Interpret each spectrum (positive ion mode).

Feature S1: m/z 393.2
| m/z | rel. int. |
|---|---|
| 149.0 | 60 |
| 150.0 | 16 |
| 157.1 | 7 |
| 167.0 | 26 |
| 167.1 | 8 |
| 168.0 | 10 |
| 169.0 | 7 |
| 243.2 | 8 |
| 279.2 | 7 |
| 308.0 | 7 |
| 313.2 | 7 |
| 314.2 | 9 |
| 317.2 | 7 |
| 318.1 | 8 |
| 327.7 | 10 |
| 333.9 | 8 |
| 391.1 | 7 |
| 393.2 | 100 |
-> Ion formula probably C25H29O4+. Retention time: 161 s.

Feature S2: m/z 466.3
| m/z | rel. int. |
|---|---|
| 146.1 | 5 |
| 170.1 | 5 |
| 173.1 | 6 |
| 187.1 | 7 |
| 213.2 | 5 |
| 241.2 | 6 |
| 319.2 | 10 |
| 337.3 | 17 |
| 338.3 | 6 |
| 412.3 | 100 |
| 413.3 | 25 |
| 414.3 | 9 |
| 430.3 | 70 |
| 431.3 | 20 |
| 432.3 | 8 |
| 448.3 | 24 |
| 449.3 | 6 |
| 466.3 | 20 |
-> [M+H]+ of C26H43NO6; best candidate, uncertain: glycocholic acid, CC(CCC(=O)NCC(=O)O)C1CCC2C3C(O)CC4CC(O)CCC4(C)C3CC(O)C12C. (p = 0.68). Retention time: 178 s.
Structure candidates for C26H43NO6 [M+H]+, most likely first: 0.68 glycocholic acid, CC(CCC(=O)NCC(=O)O)C1CCC2C3C(O)CC4CC(O)CCC4(C)C3CC(O)C12C; 0.04 CC(CCC(=O)NCC(=O)O)C1CCC2C3(O)CCC4CC(O)CCC4(C)C3CC(O)C12C; 0.28 other

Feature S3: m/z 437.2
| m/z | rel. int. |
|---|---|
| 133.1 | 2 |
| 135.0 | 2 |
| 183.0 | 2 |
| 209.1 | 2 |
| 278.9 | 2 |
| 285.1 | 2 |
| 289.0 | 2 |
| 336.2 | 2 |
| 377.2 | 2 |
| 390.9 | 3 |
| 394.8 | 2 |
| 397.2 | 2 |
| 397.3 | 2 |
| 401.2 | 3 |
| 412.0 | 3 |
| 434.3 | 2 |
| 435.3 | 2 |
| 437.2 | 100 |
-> Ion formula probably C24H30NaO6+. This ion alone may not settle the call. Retention time: 226 s.

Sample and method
Species: Cyanobacteria
Acquired on: maXis
Preparation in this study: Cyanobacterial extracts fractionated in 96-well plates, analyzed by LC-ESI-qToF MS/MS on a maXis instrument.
Method: LC-ESI-qToF MS/MS, maXis
Study: Cyanobacteria
Accession: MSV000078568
